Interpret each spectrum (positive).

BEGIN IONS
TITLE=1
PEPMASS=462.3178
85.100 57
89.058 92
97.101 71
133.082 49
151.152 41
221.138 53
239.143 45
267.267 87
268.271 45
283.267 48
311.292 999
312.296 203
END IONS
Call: Tentative composition C27H44NO5+. This scan alone may not settle the call. Confidence 0.84. Observed at 8.0 min.
Candidates for C27H40O5 [M+NH4]+, with the chance of each: 0.10 Nummularogenin, CC1CCC2(OC1)OC1CC3C4CCC5CC(O)C(=O)CC5(C)C4CC(=O)C3(C)C1C2C; 0.07 CC1CCC2(OC1)OC1CC3C4CCC5CC(O)CCC5(C)C4C(=O)C(=O)C3(C)C1C2C; 0.06 CC1COC2(OC3CC4C5CCC6CC(O)CCC6(C)C5CC(=O)C4(C)C3C2C)C(=O)C1; 0.05 Kammogenin, CC1CCC2(OC1)OC1CC3C4CC=C5CC(O)C(O)CC5(C)C4CC(=O)C3(C)C1C2C; 0.03 CC1CCC2(OC1)OC1CC3C4CCC5=CC(O)C(O)CC5(C)C4CC(=O)C3(C)C1C2C; 0.69 not listed

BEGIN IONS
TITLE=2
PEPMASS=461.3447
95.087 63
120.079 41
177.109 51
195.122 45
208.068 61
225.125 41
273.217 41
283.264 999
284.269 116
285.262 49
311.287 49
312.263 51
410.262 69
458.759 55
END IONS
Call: Tentative composition C25H49O7+. This scan alone may not settle the call. Observed at 8.0 min.

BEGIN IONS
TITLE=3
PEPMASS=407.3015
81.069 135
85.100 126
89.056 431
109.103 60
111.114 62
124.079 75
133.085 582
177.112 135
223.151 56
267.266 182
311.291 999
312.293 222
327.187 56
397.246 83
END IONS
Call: Tentative composition C21H43O7+. This scan alone may not settle the call. Confidence 0.79. Observed at 8.0 min.

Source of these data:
Species: Homo sapiens
Instrument: maXis
Study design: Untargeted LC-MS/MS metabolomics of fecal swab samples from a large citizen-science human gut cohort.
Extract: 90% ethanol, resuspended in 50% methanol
Material: feces
Clinical group: unhealthy (not otherwise specified)
Project: AmericanGut3K dataset
Repository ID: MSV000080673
